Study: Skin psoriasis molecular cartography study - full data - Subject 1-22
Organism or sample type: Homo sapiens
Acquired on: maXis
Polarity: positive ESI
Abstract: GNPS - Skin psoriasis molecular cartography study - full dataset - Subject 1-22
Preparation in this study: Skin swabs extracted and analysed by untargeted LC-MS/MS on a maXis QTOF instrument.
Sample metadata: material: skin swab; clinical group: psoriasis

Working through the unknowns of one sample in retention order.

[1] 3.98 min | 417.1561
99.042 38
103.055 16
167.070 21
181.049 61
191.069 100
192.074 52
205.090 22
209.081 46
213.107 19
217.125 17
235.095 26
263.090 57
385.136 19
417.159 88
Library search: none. No formula scored well. By mass alone: 103.055 C8H7+.

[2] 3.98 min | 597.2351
167.071 29 C9H11O3+
179.068 15
181.046 25
191.070 100 C11H11O3+
195.063 12
209.084 11
233.080 19 C13H13O4+
263.089 29 C14H15O5+
267.095 14
279.111 12
385.133 22
417.154 48 C22H25O8+
418.157 20
595.327 14
The ion is C32H37O11+. A better scan would help confirm this. Estimated probability 0.90.

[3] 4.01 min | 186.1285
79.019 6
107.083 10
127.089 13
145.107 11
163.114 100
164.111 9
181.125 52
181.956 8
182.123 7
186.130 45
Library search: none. No formula scored well.

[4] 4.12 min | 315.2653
135.077 10 C4H11N2O3+
202.048 7
212.200 100 C13H26NO+
213.195 13 C12H25N2O+
236.146 9
253.143 8
271.212 7
281.217 8
283.089 3
289.114 6
298.154 10
315.268 16
Tentative composition C17H35N2O3+. A better scan would help confirm this. Estimated probability 0.84.

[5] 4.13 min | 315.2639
95.079 7
169.049 5
193.084 4
212.202 100 C13H26NO+
213.204 27
259.171 5
285.279 5
299.220 6
315.260 13
Tentative composition C17H35N2O3+. Estimated probability 0.63.
Structure candidates, most likely first: carboxymethyl-[3-(decanoylamino)propyl]-dimethylazanium, CCCCCCCCCC(=O)NCCC[N+](C)(C)CC(=O)O as [M]+: 0.13 | 2-[3-(decanoylamino)propyl-dimethylazaniumyl]acetate, CCCCCCCCCC(=O)NCCC[N+](C)(C)CC(=O)[O-] as [M+H]+: 0.04 | something else: 0.83

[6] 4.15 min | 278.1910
91.053 5 C7H7+
105.069 3 C8H9+
117.068 1
178.080 2
179.090 1
191.087 7
204.098 2
205.108 2
218.111 3
219.109 1
233.133 14 C18H17+
234.135 4
259.123 1
278.191 100 C20H24N+ (precursor)
The ion is C20H24N+. A better scan would help confirm this. Estimated probability 0.98.

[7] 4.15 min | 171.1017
83.048 13 C5H7O+
99.043 31 C5H7O2+
111.043 15 C6H7O2+
115.040 15
130.056 11
135.079 8
166.002 15
171.101 100 C9H15O3+ (precursor)
The ion is C9H15O3+. A better scan would help confirm this. Estimated probability 0.96.
Structure candidates for C9H14O3 [M+H]+, most likely first: Aspilactonol A, CC(O)CCC1=CC(C)OC1=O: 0.04 | 5-[(1R)-1-hydroxybutyl]-3-methylideneoxolan-2-one, C=C1CC(C(O)CCC)OC1=O: 0.03 | 2-butyl-4-hydroxy-5-methyl-3(2H)-furanone, CCCCC1OC(C)=C(O)C1=O: 0.03 | something else: 0.90

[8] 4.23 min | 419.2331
123.047 10
167.073 30 C12H9N+•
171.098 15
191.073 20 C14H9N+•
205.084 11 C12H13O3+
213.112 20
227.129 33 C15H17NO+•
228.131 16
231.126 27 C14H17NO2+•
245.141 15 C15H19NO2+•
383.200 11
401.173 9
401.219 100 C26H29N2O2+
403.231 13
Tentative composition C26H31N2O3+. Estimated probability 0.52.

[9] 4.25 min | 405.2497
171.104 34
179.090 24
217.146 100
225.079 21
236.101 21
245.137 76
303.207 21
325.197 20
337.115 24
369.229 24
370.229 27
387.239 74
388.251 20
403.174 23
The ion is C20H37O8+. A better scan would help confirm this. Some main peaks are unassigned, so the spectrum may be mixed.

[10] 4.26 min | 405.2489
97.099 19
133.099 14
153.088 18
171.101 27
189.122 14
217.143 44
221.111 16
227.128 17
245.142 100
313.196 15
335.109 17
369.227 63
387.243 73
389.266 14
The ion is C20H37O8+. A better scan would help confirm this. Some main peaks are unassigned, so the spectrum may be mixed.

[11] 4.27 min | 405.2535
81.069 13 C6H9+
97.103 19
107.084 12 C8H11+
125.095 14 C8H13O+
187.123 12 C12H15N2+
189.113 29 C12H15NO+•
199.091 15
217.148 51
227.130 23 C15H17NO+•
245.140 100 C15H19NO2+•
273.143 13
334.128 12
387.241 89 C26H31N2O+
388.241 22
Tentative composition C26H33N2O2+. Estimated probability 0.63.

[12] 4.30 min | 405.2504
97.104 10
189.109 10
199.132 8 C11H19O3+
217.142 27 C11H21O4+
227.127 16 C12H19O4+
245.138 42 C12H21O5+
295.199 7
297.086 7
369.227 14 C20H33O6+
370.227 7
387.237 100 C20H35O7+
388.239 39
389.143 7
403.211 10
Tentative composition C20H37O8+.

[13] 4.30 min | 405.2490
125.096 8 C8H13O+
163.126 5
173.116 5 C9H17O3+
177.057 5
189.112 10 C9H17O4+
190.113 5
217.144 20 C11H21O4+
227.129 13 C12H19O4+
245.139 41 C12H21O5+
246.158 5
349.169 6
369.227 25 C20H33O6+
387.237 100 C20H35O7+
388.246 29
Tentative composition C20H37O8+.

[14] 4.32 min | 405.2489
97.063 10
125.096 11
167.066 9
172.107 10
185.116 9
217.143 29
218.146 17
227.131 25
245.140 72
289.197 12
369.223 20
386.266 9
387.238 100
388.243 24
The ion is C20H37O8+. A better scan would help confirm this.

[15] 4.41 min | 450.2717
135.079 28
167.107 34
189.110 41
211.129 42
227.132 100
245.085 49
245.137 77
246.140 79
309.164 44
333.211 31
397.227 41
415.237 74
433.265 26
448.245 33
The ion is C21H40NO9+. A better scan would help confirm this.

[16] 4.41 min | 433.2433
107.088 9
155.072 7
171.105 14
189.111 17 C9H17O4+
190.114 8
226.086 12
227.128 72 C12H19O4+
228.134 8
245.139 100 C12H21O5+
246.136 15
263.088 7
397.221 18 C21H33O7+
415.234 49 C21H35O8+
416.237 18
Tentative composition C21H37O9+.

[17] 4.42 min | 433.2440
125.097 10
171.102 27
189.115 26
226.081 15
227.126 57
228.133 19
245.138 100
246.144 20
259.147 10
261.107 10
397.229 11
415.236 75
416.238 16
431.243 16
Tentative composition C21H37O9+. A better scan would help confirm this.

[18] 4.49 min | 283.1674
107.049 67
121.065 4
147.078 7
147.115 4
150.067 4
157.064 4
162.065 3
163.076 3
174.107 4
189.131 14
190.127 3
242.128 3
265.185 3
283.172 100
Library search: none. Formula candidates: C19H23O2+ (38% of fragment height). By mass alone: 121.065 C8H9O+.

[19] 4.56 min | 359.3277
111.077 4
120.097 5
173.117 4 C9H17O3+
183.142 5
184.099 6
222.085 4
235.090 5
240.233 100 C15H30NO+
241.233 16
265.191 4
284.042 5
309.154 4
325.199 4
359.326 72 C20H43N2O3+ (precursor)
Tentatively CCCCCCCCCCCC(=O)NCCC[N+](C)(C)CC(O)CO or a related isomer (C20H43N2O3, [M]+). Class: Fatty Acyls. A better scan would help confirm this. Estimated probability 0.69.
Structure candidates for C20H43N2O3 [M]+, most likely first: CCCCCCCCCCCC(=O)NCCC[N+](C)(C)CC(O)CO: 0.69 | something else: 0.31

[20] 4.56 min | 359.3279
240.233 100 C15H30NO+
241.236 11
359.329 61 C20H43N2O3+ (precursor)
Tentatively CCCCCCCCCCCC(=O)NCCC[N+](C)(C)CC(O)CO or a related isomer (C20H43N2O3, [M]+). A better scan would help confirm this. Estimated probability 0.70.
Structure candidates for C20H43N2O3 [M]+, most likely first: CCCCCCCCCCCC(=O)NCCC[N+](C)(C)CC(O)CO: 0.70 | something else: 0.30

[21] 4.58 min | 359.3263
183.178 3
240.233 100 C15H30NO+
241.237 14
359.327 94 C20H43N2O3+ (precursor)
Tentative composition C20H43N2O3+. A better scan would help confirm this. Estimated probability 0.79.

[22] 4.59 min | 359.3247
240.233 100 C15H30NO+
241.237 9
359.327 78 C20H43N2O3+ (precursor)
Tentatively CCCCCCCCCCCC(=O)NCCC[N+](C)(C)CC(O)CO or a related isomer (C20H43N2O3, [M]+). A better scan would help confirm this. Estimated probability 0.68.
Structure candidates for C20H43N2O3 [M]+, most likely first: CCCCCCCCCCCC(=O)NCCC[N+](C)(C)CC(O)CO: 0.68 | something else: 0.32

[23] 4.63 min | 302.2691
103.045 7
156.080 8
183.175 10 C12H23O+
200.090 9
201.205 9
234.222 8 C16H28N+
236.236 10 C16H30N+
248.235 10
265.262 8
266.249 100 C17H32NO+
267.252 22
284.251 20
285.260 8
302.270 30 C17H36NO3+ (precursor)
C17H36NO3+; most likely C17H35NO3 as [M+H]+. No structure assigned. Estimated probability 0.71.
Structure candidates for C17H35NO3 [M+H]+, most likely first: 2-(1-hydroxytridecyl)pyrrolidine-3,4-diol, CCCCCCCCCCCCC(O)C1NCC(O)C1O: 0.12 | 2-(hydroxymethyl)-6-undecylpiperidine-3,4-diol, CCCCCCCCCCCC1CC(O)C(O)C(CO)N1: 0.07 | 2-dodecyl-5-(hydroxymethyl)pyrrolidine-3,4-diol, CCCCCCCCCCCCC1NC(CO)C(O)C1O: 0.06 | something else: 0.75

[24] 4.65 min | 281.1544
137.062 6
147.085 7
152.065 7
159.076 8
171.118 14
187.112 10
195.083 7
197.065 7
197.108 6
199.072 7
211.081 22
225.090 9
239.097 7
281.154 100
Tentative composition C19H21O2+.

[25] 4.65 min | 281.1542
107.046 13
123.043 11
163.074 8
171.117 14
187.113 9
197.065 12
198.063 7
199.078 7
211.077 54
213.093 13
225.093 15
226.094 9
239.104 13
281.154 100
The ion is C19H21O2+.

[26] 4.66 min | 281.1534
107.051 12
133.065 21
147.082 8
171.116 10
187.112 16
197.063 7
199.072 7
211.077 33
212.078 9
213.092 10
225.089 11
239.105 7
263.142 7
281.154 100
The ion is C19H21O2+.

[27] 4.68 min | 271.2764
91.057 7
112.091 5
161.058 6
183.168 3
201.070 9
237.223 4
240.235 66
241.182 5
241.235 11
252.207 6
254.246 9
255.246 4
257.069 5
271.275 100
Tentative composition C16H35N2O+. A better scan would help confirm this.

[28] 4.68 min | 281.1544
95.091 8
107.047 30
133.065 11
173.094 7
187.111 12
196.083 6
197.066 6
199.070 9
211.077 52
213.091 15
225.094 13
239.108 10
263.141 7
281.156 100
The ion is C19H21O2+. A better scan would help confirm this.

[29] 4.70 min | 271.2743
123.103 3
145.105 3
151.118 5
152.117 3
240.233 62 C15H30NO+
241.233 9
242.231 3
249.024 5
254.251 6
255.290 2
271.275 100 C16H35N2O+ (precursor)
Tentatively putrescine-C12:0, CCCCCCCCCCCC(=O)NCCCCN or a related isomer (C16H34N2O, [M+H]+). A better scan would help confirm this. Estimated probability 0.69.
